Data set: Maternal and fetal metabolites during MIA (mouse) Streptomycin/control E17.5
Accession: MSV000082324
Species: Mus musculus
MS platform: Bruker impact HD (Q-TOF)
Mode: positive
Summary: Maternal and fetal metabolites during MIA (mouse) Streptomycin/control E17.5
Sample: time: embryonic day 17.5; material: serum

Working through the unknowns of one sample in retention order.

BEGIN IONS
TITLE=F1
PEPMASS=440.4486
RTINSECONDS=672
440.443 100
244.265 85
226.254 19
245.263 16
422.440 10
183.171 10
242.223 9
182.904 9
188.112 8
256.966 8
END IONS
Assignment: Precursor loses H2O to 422.440. Tentative formulas, best first: C28H58NO2+ 0.83. Top candidate: [M+H]+ of C28H57NO2. Assuming C28H58NO2+: assigned ions: 422.440 C28H56NO+, 244.265 C15H34NO+, 226.254 C15H32N+. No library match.

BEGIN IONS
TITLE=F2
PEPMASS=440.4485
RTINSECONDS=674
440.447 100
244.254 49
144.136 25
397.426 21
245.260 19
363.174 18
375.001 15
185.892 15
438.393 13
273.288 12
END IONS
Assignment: Ion formula probably C28H58NO2+. This scan alone may not settle the call. Much of the strong signal is not assigned to this ion.

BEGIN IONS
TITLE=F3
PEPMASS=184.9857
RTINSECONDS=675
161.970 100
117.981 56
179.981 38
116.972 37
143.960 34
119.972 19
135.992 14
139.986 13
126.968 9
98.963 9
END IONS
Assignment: Likely inorganic or metal-containing ion.

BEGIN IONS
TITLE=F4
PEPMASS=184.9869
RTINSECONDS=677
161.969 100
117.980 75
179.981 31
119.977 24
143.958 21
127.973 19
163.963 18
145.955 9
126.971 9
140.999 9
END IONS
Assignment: Likely inorganic or metal-containing ion.

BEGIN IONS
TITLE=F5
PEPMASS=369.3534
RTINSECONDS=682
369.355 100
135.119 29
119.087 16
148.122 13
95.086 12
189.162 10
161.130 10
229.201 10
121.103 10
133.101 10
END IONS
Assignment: Ion formula probably C27H45+.

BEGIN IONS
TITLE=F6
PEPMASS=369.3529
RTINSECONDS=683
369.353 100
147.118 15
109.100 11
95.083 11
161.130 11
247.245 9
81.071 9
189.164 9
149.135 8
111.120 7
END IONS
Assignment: The ion is C27H45+.

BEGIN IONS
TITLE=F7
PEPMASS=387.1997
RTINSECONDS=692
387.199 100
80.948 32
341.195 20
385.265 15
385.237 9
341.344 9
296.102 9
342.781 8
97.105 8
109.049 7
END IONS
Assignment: Precursor loses CH2O2 to 341.195. No formula scored well. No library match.

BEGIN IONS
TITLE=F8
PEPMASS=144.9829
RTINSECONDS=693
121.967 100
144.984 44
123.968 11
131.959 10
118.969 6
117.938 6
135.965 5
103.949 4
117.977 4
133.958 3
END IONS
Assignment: Likely inorganic or metal-containing ion.
